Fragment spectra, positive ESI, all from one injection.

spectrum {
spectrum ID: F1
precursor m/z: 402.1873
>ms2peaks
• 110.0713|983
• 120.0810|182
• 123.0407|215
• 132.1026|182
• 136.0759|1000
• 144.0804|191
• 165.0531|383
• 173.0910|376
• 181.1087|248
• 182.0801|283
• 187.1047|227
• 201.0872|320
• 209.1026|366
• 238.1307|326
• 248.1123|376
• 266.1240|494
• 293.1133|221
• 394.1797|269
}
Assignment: Fragments with one fitting formula: 120.0810 C8H10N+. Commonly read as 120.0810 (phenylalanine immonium), though other structures fit. Tentative formulas, best first: C17H28N3O8+, score 0.09. Retention time: 1.5 min.

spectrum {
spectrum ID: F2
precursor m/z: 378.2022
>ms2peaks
• 116.0701|197 "C5H10NO2+"
• 117.0718|44
• 118.0883|31
• 119.0496|58 "C8H7O+"
• 120.0803|57 "C8H10N+"
• 128.0692|31
• 136.0756|1000 "C8H10NO+"
• 137.0769|89
• 176.0853|32
• 201.1226|33
• 235.1443|131 "C13H19N2O2+ (loss of C6H9NO3)"
• 265.1009|30
• 279.1327|109 "C14H19N2O4+ (loss of C5H9NO)"
• 336.1639|34
}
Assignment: Likely Tyr-Val-Pro, CC(C)C(NC(=O)C(N)Cc1ccc(O)cc1)C(=O)N1CCCC1C(=O)O or a close isomer (C19H27N3O5, [M+H]+). Retention time: 1.5 min.
Candidates for C19H27N3O5 [M+H]+, with the chance of each: Tyr-Val-Pro, CC(C)C(NC(=O)C(N)Cc1ccc(O)cc1)C(=O)N1CCCC1C(=O)O: 0.75; none of these: 0.25

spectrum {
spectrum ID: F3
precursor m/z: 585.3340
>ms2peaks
• 128.1096|123
• 190.0298|123
• 196.1410|160 "C5H18N5O3+"
• 211.1504|283
• 239.1557|123
• 284.1194|165
• 299.2190|128
• 341.1449|153 "C14H21N4O6+"
• 354.1734|336 "C10H24N7O7+"
• 355.1807|133
• 371.2012|909
• 371.2520|153
• 372.2077|236 "C12H30N5O8+"
• 373.2077|151
• 374.1537|308 "C15H24N3O8+"
• 486.2704|165
• 568.3015|136
• 585.3335|1000 "C25H45N8O8+ precursor"
}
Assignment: C25H45N8O8+; most likely C25H44N8O8 as [M+H]+. No structure assigned. Class: Polypeptides. A better scan would help confirm this. Retention time: 1.5 min.
Candidates for C25H44N8O8 [M+H]+, with the chance of each: CC(C)C(NC(=O)C1CCCN1C(=O)C(CC(=O)O)NC(=O)C(NC(=O)C(N)CCCNC(=N)N)C(C)C)C(=O)O (in silico): 0.14; none of these: 0.86

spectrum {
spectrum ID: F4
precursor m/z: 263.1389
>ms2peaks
• 91.0513|78 "C2H7N2O2+ (loss of C12H12O)"
• 103.0544|327 "C8H7+ (loss of C6H12N2O3)"
• 110.0691|116
• 115.0545|79 "C9H7+ (loss of C5H12N2O3)"
• 118.0651|82 "C8H8N+ (loss of C6H11NO3)"
• 119.0514|73
• 120.0810|1000 "C8H10N+ (loss of C6H9NO3)"
• 121.0824|94
• 123.0421|100
• 129.0992|87
• 132.0804|161 "C9H10N+ (loss of C5H9NO3)"
• 142.0644|83 "C10H8N+ (loss of C4H11NO3)"
• 144.0801|182 "C10H10N+ (loss of C4H9NO3)"
• 159.0927|178 "C10H11N2+ (loss of C4H8O3)"
• 170.0604|76 "C11H8NO+ (loss of C3H11NO2)"
• 174.0896|79 "C11H12NO+ (loss of C3H7NO2)"
• 178.0770|87
• 203.0779|78
}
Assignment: C14H19N2O3+; most likely C14H18N2O3 as [M+H]+. No structure assigned. A better scan would help confirm this. Retention time: 1.5 min.

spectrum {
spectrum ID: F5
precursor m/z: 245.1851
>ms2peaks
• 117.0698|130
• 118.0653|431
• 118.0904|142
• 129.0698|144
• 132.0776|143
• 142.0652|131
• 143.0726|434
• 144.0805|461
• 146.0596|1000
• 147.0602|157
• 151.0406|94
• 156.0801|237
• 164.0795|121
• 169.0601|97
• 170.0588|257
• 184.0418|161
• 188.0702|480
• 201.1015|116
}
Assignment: No confident match or formula. Retention time: 1.7 min.

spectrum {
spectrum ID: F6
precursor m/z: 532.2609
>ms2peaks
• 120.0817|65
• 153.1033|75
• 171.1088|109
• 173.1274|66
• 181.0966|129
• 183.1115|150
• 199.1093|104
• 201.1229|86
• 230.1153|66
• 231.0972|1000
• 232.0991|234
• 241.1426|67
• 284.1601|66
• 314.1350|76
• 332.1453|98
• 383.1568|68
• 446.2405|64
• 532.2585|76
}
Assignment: Fragments with one fitting formula: 153.1033 C8H13N2O+, 120.0817 C8H10N+. Retention time: 1.7 min.

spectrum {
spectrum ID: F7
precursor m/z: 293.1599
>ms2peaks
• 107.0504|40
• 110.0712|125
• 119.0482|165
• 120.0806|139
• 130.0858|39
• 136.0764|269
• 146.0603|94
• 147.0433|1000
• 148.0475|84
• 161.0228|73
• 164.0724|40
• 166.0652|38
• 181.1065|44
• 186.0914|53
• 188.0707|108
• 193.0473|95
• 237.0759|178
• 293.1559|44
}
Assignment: Fragments with one fitting formula: 136.0764 C8H10NO+, 120.0806 C8H10N+. Commonly read as 136.0764 (tyrosine immonium), though other structures fit. Retention time: 1.7 min.

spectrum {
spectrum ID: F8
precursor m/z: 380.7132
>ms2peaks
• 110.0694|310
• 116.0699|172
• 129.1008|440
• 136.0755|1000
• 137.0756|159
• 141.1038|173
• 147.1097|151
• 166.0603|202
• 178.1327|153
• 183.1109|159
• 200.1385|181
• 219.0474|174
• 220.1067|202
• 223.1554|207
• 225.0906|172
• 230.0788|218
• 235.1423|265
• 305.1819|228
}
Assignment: Fragments with one fitting formula: 116.0699 C5H10NO2+. Retention time: 2.1 min.

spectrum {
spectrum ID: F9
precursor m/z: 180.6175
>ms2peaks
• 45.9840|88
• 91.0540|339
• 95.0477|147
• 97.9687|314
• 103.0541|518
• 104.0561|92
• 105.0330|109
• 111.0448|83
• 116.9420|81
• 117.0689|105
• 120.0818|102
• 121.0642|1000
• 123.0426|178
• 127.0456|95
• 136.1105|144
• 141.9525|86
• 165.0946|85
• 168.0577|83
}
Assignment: No confident match or formula. Retention time: 2.1 min.

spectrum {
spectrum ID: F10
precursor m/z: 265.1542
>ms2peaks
• 100.0752|203 "C5H10NO+ (loss of C9H11NO2)"
• 103.0547|364 "C8H7+ (loss of C6H14N2O3)"
• 107.0484|179 "C7H7O+ (loss of C7H14N2O2)"
• 116.0715|103 "C5H10NO2+ (loss of C9H11NO)"
• 117.0538|100 "C5H9O3+ (loss of C9H12N2)"
• 120.0802|1000 "C8H10N+ (loss of C6H11NO3)"
• 121.0840|103
• 123.0432|182 "C7H7O2+ (loss of C7H14N2O)"
• 132.0552|97
• 145.0286|345 "C9H5O2+ (loss of C5H16N2O)"
• 146.0599|223 "C9H8NO+ (loss of C5H13NO2)"
• 166.0842|230
• 178.0559|108
• 184.1138|121
• 202.1227|485 "C13H16NO+ (loss of CH5NO2)"
• 221.1326|128
• 248.1275|516 "C14H18NO3+ (loss of NH3)"
• 249.1337|102
}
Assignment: C14H21N2O3+; most likely C14H20N2O3 as [M+H]+. No structure assigned. Retention time: 2.1 min.
Candidates for C14H20N2O3 [M+H]+, with the chance of each: 2-(5-aminopentanoylamino)-3-phenylpropanoic acid, NCCCCC(=O)NC(Cc1ccccc1)C(=O)O: 0.20; 2-(4-aminopentanoylamino)-3-phenylpropanoic acid, CC(N)CCC(=O)NC(Cc1ccccc1)C(=O)O: 0.12; 2-[(4-amino-2-methylbutanoyl)amino]-3-phenylpropanoic acid, CC(CCN)C(=O)NC(Cc1ccccc1)C(=O)O: 0.04; none of these: 0.64

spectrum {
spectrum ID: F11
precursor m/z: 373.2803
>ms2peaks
• 112.0749|157 "C6H10NO+"
• 116.0688|119
• 129.1020|1000 "C6H13N2O+"
• 130.1072|149
• 147.1133|112 "C6H15N2O2+"
• 152.1441|194 "C10H18N+"
• 157.0952|148
• 181.0947|134
• 190.0510|118 "C10H8NO3+ (loss of C8H29N3O)"
• 197.1630|212 "C11H21N2O+ (loss of C7H16N2O3)"
• 214.1887|121
• 224.1721|263
• 233.1326|115
• 239.0984|146
• 242.1862|195 "C12H24N3O2+ (loss of C6H13NO2)"
• 260.1966|120 "C12H26N3O3+ (loss of C6H11NO)"
• 270.1118|115
• 373.2806|220 "C18H37N4O4+ precursor"
}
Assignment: Ion formula C18H37N4O4+; adduct and structure open. A better scan would help confirm this. Retention time: 2.1 min.
Candidates for C18H36N4O4 [M+H]+, with the chance of each: Lys-Leu-Leu, CC(C)CC(NC(=O)C(CC(C)C)NC(=O)C(N)CCCCN)C(=O)O: 0.12; Lys-Leu-Ile, CCC(C)C(NC(=O)C(CC(C)C)NC(=O)C(N)CCCCN)C(=O)O: 0.12; Lys-Ile-Ile, CCC(C)C(NC(=O)C(NC(=O)C(N)CCCCN)C(C)CC)C(=O)O: 0.06; Leu-Lys-Leu, CC(C)CC(N)C(=O)NC(CCCCN)C(=O)NC(CC(C)C)C(=O)O: 0.06; Lys-Ile-Leu, CCC(C)C(NC(=O)C(N)CCCCN)C(=O)NC(CC(C)C)C(=O)O: 0.06; none of these: 0.58

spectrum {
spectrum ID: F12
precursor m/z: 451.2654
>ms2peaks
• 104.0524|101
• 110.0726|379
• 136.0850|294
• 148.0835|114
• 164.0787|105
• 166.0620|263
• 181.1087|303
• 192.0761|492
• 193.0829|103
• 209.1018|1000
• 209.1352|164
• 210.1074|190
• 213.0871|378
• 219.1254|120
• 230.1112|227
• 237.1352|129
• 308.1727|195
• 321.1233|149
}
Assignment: No annotation. Retention time: 2.1 min.

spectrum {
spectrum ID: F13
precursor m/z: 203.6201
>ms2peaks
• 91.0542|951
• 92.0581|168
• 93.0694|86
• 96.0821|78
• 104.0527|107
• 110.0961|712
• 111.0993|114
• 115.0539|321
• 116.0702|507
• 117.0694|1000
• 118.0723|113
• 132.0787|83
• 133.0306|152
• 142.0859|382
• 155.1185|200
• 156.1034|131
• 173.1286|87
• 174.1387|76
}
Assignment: No annotation. Retention time: 2.3 min.

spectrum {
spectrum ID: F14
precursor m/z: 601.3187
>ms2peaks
• 141.1023|158 "C7H13N2O+"
• 157.0963|151 "C7H13N2O2+"
• 169.0959|281 "C8H13N2O2+"
• 173.1251|59
• 185.0909|273 "C8H13N2O3+"
• 185.1642|329 "C10H21N2O+"
• 186.1678|74
• 205.0821|136
• 213.1575|172
• 238.1182|111 "C11H16N3O3+"
• 256.1283|83 "C11H18N3O4+"
• 282.1790|77
• 284.1250|67
• 300.1904|85 "C14H26N3O4+"
• 302.1338|1000 "C12H20N3O6+"
• 303.1359|116
• 371.1561|75 "C15H23N4O7+"
• 389.1659|356 "C15H25N4O8+"
}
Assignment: C26H45N6O10+; most likely C26H44N6O10 as [M+H]+. No structure assigned. Class: Polypeptides. Retention time: 2.3 min.

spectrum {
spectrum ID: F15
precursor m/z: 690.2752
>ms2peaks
• 133.0626|54
• 143.0701|42 "C7H11O3+"
• 187.1072|70 "C8H15N2O3+"
• 213.0852|102
• 215.1037|96
• 230.1128|1000
• 231.1180|108
• 330.1280|633
• 331.1340|133
• 361.1495|62
• 363.1501|49
• 368.1496|53
• 385.1680|80
• 406.2294|52
• 427.1747|40
• 433.1671|45
• 461.1781|46
• 690.2714|70 "C27H44N7O12S+ precursor"
}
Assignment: C27H44N7O12S+; most likely C27H43N7O12S as [M+H]+. No structure assigned. Retention time: 2.4 min.
Candidates for C27H43N7O12S [M+H]+, with the chance of each: CSCCC(NC(=O)C(CC(=O)O)NC(=O)C(NC(=O)C(N)CC(=O)O)C(C)C)C(=O)N1CCCC1C(=O)NC(CC(N)=O)C(=O)O (in silico): 0.11; none of these: 0.89

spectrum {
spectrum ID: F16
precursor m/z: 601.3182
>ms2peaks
• 141.1022|205 "C7H13N2O+"
• 157.0961|170 "C7H13N2O2+"
• 167.0790|64
• 169.0969|455 "C8H13N2O2+"
• 170.0989|61
• 185.0912|297 "C8H13N2O3+"
• 185.1644|220 "C10H21N2O+"
• 205.0807|164 "C7H13N2O5+"
• 213.1590|219 "C11H21N2O2+"
• 256.1290|189 "C11H18N3O4+"
• 285.1232|64 "C16H17N2O3+"
• 300.1890|89
• 302.1338|1000 "C12H20N3O6+"
• 303.1363|223
• 371.1543|80
• 389.1653|454
• 390.1669|97
• 601.3222|61 "C26H45N6O10+ precursor"
}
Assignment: C26H45N6O10+; most likely C26H44N6O10 as [M+H]+. No structure assigned. Class: Polypeptides. Retention time: 2.4 min.

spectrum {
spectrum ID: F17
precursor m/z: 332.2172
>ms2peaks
• 101.0717|101 "C4H9N2O+"
• 102.0557|50 "C4H8NO2+"
• 108.0799|65 "C7H10N+"
• 110.0698|104 "C5H8N3+"
• 110.0967|90 "C7H12N+"
• 120.0837|61
• 122.0633|57
• 128.1061|269 "C7H14NO+"
• 129.1043|61
• 130.1080|49
• 132.1000|62
• 155.1171|64 "C8H15N2O+ (loss of C7H15NO4)"
• 159.0938|77
• 173.1277|1000 "C8H17N2O2+ (loss of C7H13NO3)"
• 174.1306|120
• 187.1429|77 "C9H19N2O2+ (loss of C6H11NO3)"
• 188.0677|89
• 201.1212|56
}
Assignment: C15H30N3O5+; most likely C15H29N3O5 as [M+H]+. No structure assigned. A better scan would help confirm this. Retention time: 2.5 min.

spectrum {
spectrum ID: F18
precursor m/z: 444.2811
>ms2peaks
• 118.0850|273
• 128.0709|144 "C6H10NO2+"
• 129.0662|303 "C5H9N2O2+"
• 129.1020|272 "C6H13N2O+"
• 136.0747|172 "C8H10NO+"
• 143.1156|149
• 171.1488|1000 "C9H19N2O+"
• 172.1518|328
• 175.1078|675 "C7H15N2O3+"
• 188.0677|142
• 199.1439|541 "C10H19N2O2+"
• 200.1453|218
• 215.1365|135
• 228.1325|176 "C10H18N3O3+"
• 246.1464|444
• 270.1818|144 "C13H24N3O3+ (loss of C7H14N2O3)"
• 327.2006|132 "C15H27N4O4+ (loss of C5H11NO2)"
• 399.2281|137
}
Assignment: C20H38N5O6+; most likely C20H37N5O6 as [M+H]+. No structure assigned. Retention time: 2.5 min.
Candidates for C20H37N5O6 [M+H]+, with the chance of each: CC(NC(=O)C(NC(=O)C(N)C(C)C)C(C)C)C(=O)NCC(=O)NC(C(=O)O)C(C)C (in silico): 0.19; none of these: 0.81

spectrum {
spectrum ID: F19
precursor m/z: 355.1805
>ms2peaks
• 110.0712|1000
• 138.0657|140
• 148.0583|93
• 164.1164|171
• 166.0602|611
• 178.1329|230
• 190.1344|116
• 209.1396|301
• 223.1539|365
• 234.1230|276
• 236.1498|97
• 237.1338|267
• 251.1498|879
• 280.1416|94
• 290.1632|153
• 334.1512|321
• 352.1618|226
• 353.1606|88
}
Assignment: No annotation. Retention time: 2.6 min.

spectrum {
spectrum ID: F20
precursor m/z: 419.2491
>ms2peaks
• 110.0703|313 "C5H8N3+"
• 116.0700|763 "C5H10NO2+"
• 120.0797|245 "C8H10N+"
• 129.1023|169 "C6H13N2O+"
• 136.0736|254
• 143.0808|572 "C6H11N2O2+"
• 147.0461|224
• 161.0921|665 "C6H13N2O3+"
• 166.0861|173 "C9H12NO2+"
• 171.0765|1000 "C7H11N2O3+"
• 173.1293|670 "C8H17N2O2+"
• 189.0868|664 "C7H13N2O4+"
• 201.1241|205 "C9H17N2O3+"
• 231.1692|331 "C11H23N2O3+ (loss of C7H12N2O4)"
• 242.1502|280 "C11H20N3O3+ (loss of C7H15NO4)"
• 266.1027|231
• 270.1437|476 "C12H20N3O4+ (loss of C6H15NO3)"
• 277.1183|199
}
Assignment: Tentatively CC(C)CC(NC(=O)C(NC(=O)C(NC(=O)C(N)CO)C(C)O)C(C)C)C(=O)O or a related isomer (C18H34N4O7, [M+H]+). Retention time: 2.7 min.
Candidates for C18H34N4O7 [M+H]+, with the chance of each: CC(C)CC(NC(=O)C(NC(=O)C(NC(=O)C(N)CO)C(C)O)C(C)C)C(=O)O: 0.21; CCC(C)C(NC(=O)C(NC(=O)C(NC(=O)C(N)CO)C(C)O)C(C)C)C(=O)O (in silico): 0.04; none of these: 0.75

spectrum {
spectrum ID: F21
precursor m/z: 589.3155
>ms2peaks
• 130.0871|282 "C6H12NO2+"
• 143.1201|296
• 171.1139|470 "C8H15N2O2+"
• 187.0699|299
• 187.1082|403 "C8H15N2O3+"
• 201.0836|271
• 214.1540|324 "C10H20N3O2+"
• 243.1339|400
• 264.1299|261 "C8H18N5O5+"
• 286.1399|1000 "C12H20N3O5+"
• 287.1357|475
• 329.1813|370
• 343.1908|275 "C10H27N6O7+"
• 357.1776|301
• 371.1994|470 "C14H31N2O9+"
• 425.2463|257
• 470.2612|338 "C21H36N5O7+ (loss of C4H9NO3)"
• 471.2486|257
}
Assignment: C25H45N6O10+; most likely C25H44N6O10 as [M+H]+. No structure assigned. A better scan would help confirm this. Retention time: 2.7 min.

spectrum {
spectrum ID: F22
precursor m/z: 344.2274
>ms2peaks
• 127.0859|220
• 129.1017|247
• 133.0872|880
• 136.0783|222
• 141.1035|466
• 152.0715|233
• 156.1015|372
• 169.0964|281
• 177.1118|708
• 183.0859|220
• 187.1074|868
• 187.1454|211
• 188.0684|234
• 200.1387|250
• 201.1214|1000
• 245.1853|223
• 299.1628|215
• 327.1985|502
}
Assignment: Neutral losses: NH3 to 327.1985. Fragments with one fitting formula: 141.1035 C7H13N2O+. Retention time: 2.8 min.

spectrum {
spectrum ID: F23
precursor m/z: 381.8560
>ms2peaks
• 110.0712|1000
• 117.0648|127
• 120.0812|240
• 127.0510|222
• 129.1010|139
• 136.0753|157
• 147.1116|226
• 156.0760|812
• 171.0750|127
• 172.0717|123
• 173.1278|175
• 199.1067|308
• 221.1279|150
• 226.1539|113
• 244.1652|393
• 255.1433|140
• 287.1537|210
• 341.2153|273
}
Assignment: Fragments with one fitting formula: 147.1116 C6H15N2O2+, 120.0812 C8H10N+, 117.0648 C4H9N2O2+. Commonly read as 120.0812 (phenylalanine immonium), though other structures fit. Retention time: 2.8 min.

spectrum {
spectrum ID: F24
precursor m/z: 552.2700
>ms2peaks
• 129.1014|388 "C6H13N2O+"
• 130.0496|343 "C5H8NO3+"
• 148.0607|833
• 171.1117|927 "C8H15N2O2+"
• 186.1213|342
• 187.0720|256 "C7H11N2O4+"
• 199.1063|822 "C9H15N2O3+"
• 205.0809|433 "C7H13N2O5+"
• 207.1121|647 "C11H15N2O2+"
• 221.1121|695 "C8H17N2O5+"
• 231.0956|288
• 267.1807|235
• 268.1696|220 "C18H22NO+"
• 282.1445|251 "C13H20N3O4+"
• 285.1920|314 "C13H25N4O3+"
• 300.1498|247
• 318.1667|1000
• 319.1682|256
}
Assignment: C25H38N5O9+; most likely C25H37N5O9 as [M+H]+. No structure assigned. A better scan would help confirm this. Retention time: 2.9 min.
Candidates for C25H37N5O9 [M+H]+, with the chance of each: CC(O)C(NC(=O)C(NC(=O)C1CCCN1C(=O)C(Cc1ccccc1)NC(=O)C(N)CO)C(C)O)C(=O)O (in silico): 0.15; none of these: 0.85

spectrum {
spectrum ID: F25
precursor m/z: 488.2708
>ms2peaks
• 102.0544|231 "C4H8NO2+"
• 110.0720|238 "C5H8N3+"
• 129.1001|456
• 132.1023|430 "C6H14NO2+"
• 141.0651|363 "C6H9N2O2+"
• 143.1167|497 "C7H15N2O+"
• 159.0752|1000 "C6H11N2O3+"
• 171.1118|764 "C8H15N2O2+"
• 187.0705|484 "C7H11N2O4+"
• 197.1292|226 "C10H17N2O2+"
• 200.1391|233 "C9H18N3O2+"
• 203.1383|292 "C9H19N2O3+"
• 254.1473|305
• 258.1075|394 "C10H16N3O5+"
• 261.1489|224 "C16H21O3+"
• 286.1404|857 "C12H20N3O5+"
• 329.1784|248
• 357.1779|245
}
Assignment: C21H38N5O8+; most likely C21H37N5O8 as [M+H]+. No structure assigned. A better scan would help confirm this. Retention time: 2.9 min.

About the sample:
Listed for the study as a whole: Homo sapiens, Rattus norvegicus
Instrument: maXis
Preparation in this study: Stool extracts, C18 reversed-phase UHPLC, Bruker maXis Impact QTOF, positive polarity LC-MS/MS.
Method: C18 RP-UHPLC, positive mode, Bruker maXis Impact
Material: stool
Title: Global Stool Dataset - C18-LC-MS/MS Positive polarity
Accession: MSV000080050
